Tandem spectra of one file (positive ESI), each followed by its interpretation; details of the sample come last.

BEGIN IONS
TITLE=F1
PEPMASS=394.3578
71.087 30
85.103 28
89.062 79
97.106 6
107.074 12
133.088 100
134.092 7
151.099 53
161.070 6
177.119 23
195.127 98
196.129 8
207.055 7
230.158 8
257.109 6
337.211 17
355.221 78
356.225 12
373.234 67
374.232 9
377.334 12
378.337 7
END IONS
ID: Neutral losses: NH3 to 377.334. Small ions: 89.062 C4H9O2+, 85.103 C6H13+, 71.087 C5H11+. No formula scored well. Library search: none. It comes off at 443 s.

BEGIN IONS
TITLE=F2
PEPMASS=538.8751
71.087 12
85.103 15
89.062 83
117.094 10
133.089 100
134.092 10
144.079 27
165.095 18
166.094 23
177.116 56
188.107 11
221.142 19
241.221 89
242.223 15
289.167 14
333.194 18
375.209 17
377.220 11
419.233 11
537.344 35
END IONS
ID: Small ions: 89.062 C4H9O2+, 71.087 C5H11+. No formula scored well. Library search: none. It comes off at 427 s.

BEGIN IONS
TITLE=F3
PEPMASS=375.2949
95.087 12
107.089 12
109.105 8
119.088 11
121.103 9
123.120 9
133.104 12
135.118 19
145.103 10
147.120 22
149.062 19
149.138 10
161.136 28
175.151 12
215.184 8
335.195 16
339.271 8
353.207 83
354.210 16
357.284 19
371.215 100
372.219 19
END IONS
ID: Neutral losses: H2O to 357.284. Small ions: 149.138 C5H17N4O+, 135.118 C10H15+, 121.103 C9H13+, 95.087 C7H11+. No formula scored well. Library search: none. It comes off at 425 s.

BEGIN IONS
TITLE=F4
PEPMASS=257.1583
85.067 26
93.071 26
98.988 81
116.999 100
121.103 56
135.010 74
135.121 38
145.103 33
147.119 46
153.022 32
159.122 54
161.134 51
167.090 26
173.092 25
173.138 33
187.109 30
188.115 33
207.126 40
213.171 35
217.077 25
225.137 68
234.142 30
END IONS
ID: Small ions: 121.103 C9H13+, 93.071 C7H9+. No formula scored well. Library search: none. It comes off at 424 s.

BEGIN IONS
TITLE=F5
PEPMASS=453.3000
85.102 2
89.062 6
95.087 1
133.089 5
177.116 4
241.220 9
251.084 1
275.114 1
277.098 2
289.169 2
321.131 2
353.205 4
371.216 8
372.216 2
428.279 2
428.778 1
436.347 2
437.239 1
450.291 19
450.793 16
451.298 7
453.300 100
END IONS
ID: Small ions: 95.087 C7H11+, 89.062 C4H9O2+, 85.102 C6H13+. No formula scored well. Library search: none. It comes off at 427 s.

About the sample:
Source: Homo sapiens
Instrument: impact
Method: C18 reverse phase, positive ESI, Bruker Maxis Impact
Extract: methanol-water (1:1)
Clinical group: healthy
Material: feces
Study: SEED Grants - - Fecal
